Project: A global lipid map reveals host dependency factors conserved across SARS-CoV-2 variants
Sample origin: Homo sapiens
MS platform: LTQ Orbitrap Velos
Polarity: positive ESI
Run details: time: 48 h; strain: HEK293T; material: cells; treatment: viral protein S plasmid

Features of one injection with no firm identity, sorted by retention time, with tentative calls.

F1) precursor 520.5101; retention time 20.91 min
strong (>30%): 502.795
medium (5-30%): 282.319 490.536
Reads as inorganic or metal-containing ion. A better scan would help confirm this.

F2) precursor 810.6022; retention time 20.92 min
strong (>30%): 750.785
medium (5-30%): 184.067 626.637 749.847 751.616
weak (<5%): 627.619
Tentative composition C46H85NO8P+. Much of the strong signal is not assigned to this ion.

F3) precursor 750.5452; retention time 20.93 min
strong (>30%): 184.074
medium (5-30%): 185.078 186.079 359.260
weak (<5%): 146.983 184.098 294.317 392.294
Tentative composition C43H77NO7P+. Likely class: Glycerophospholipids.
Peaks: 359.260 = C23H35O3+ | 184.074 = C5H15NO4P+

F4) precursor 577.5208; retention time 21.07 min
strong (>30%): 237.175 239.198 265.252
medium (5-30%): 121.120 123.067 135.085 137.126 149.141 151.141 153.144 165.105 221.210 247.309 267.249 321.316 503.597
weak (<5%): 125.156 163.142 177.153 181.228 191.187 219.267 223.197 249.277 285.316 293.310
Tentative composition C37H69O4+.

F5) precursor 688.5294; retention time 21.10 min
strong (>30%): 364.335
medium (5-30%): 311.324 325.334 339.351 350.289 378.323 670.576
Ion C38H75NO7P+, likely [M+H]+ of C38H74NO7P; structure open. Likely class: Glycerophospholipids. A better scan would help confirm this.

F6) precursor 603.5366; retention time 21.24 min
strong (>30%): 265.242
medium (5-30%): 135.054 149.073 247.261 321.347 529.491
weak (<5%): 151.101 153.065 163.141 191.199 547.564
Tentative composition C39H71O4+. A better scan would help confirm this. Much of the strong signal is not assigned to this ion.

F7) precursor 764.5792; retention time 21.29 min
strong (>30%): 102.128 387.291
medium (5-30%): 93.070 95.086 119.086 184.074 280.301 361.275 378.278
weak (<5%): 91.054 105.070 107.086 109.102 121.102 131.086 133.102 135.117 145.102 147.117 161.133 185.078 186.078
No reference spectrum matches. No formula scored well. By mass alone: 119.086 C9H11+, 102.128 C6H16N+, 95.086 C7H11+, 93.070 C7H9+.

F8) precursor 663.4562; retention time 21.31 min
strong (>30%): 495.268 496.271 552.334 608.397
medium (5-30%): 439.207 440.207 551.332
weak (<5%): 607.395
[M+H]+ of C42H63O4P, probably Tris(2,4-di-tert-butylphenyl)phosphate, CC(C)(C)c1ccc(OP(=O)(Oc2ccc(C(C)(C)C)cc2C(C)(C)C)Oc2ccc(C(C)(C)C)cc2C(C)(C)C)c(C(C)(C)C)c1.

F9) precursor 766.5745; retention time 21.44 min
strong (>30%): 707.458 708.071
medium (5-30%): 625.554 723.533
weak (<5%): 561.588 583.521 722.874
Tentative composition C44H81NO7P+. A better scan would help confirm this. Much of the strong signal is not assigned to this ion.

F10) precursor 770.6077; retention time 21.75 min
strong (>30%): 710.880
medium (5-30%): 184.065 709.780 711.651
Tentative composition C44H85NO7P+. A better scan would help confirm this. Much of the strong signal is not assigned to this ion.

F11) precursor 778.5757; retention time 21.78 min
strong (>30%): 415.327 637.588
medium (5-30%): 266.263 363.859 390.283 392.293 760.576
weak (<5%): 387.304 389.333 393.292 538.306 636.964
Tentative composition C45H81NO7P+.

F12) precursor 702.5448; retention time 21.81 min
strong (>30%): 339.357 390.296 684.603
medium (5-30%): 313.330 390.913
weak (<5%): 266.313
Tentative composition C39H77NO7P+. A better scan would help confirm this. Much of the strong signal is not assigned to this ion.

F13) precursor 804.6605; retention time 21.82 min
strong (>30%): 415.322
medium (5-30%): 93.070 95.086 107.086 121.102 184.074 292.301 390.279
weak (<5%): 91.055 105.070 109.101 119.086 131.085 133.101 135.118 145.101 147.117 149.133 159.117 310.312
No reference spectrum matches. No formula scored well. By mass alone: 121.102 C9H13+, 107.086 C8H11+, 95.086 C7H11+, 93.070 C7H9+.

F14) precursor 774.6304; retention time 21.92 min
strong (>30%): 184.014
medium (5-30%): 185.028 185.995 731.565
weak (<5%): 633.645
Tentative composition C44H87NO7P+. What was isolated is the M+2 isotope of that ion.

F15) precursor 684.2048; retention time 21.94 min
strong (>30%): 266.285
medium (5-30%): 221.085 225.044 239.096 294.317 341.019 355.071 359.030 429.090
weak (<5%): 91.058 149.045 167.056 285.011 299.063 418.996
Reads as siloxane background ion.

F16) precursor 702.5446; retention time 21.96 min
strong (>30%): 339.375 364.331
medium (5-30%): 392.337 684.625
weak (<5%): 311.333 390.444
Tentative composition C39H77NO7P+. A better scan would help confirm this.

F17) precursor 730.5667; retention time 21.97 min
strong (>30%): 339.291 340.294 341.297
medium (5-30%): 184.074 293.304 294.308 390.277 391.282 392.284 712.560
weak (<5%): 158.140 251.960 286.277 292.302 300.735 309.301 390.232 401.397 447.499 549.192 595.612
Tentative composition C41H79NO7P+. What was isolated is the M+2 isotope of that ion.

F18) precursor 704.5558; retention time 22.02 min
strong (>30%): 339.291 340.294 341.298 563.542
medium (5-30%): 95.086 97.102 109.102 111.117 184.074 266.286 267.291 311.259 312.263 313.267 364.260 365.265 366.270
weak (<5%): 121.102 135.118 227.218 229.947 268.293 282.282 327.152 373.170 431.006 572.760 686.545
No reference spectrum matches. No formula scored well. By mass alone: 111.117 C8H15+, 97.102 C7H13+, 95.086 C7H11+.

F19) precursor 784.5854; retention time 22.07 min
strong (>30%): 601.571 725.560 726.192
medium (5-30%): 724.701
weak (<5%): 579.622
Tentative composition C42H84NNaO8P+. A better scan would help confirm this. Much of the strong signal is not assigned to this ion.
